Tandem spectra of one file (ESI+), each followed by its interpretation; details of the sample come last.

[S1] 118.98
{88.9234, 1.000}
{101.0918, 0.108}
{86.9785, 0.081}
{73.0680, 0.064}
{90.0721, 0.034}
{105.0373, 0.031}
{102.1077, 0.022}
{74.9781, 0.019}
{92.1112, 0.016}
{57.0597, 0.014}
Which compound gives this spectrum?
Likely inorganic or metal-containing ion. This scan alone may not settle the call. (p = 0.78). RT 8.1 min.

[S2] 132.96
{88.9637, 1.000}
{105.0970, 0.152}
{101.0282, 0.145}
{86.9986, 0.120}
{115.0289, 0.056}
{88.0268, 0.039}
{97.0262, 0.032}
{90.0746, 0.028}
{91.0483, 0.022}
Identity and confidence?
Likely inorganic or metal-containing ion. This scan alone may not settle the call. (p = 0.78). RT 8.1 min.

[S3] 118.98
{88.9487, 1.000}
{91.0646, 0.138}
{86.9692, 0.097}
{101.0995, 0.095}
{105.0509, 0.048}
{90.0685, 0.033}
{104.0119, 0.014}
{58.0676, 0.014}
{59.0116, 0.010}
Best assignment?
Likely inorganic or metal-containing ion. This scan alone may not settle the call. (p = 0.78). RT 8.1 min.

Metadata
MS platform: LTQ Orbitrap Velos (Thermo Scientific)
Sample: run type: pooled QC
Dataset: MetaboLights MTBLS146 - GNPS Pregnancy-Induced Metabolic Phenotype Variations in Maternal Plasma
Tags: Homo sapiens
Accession: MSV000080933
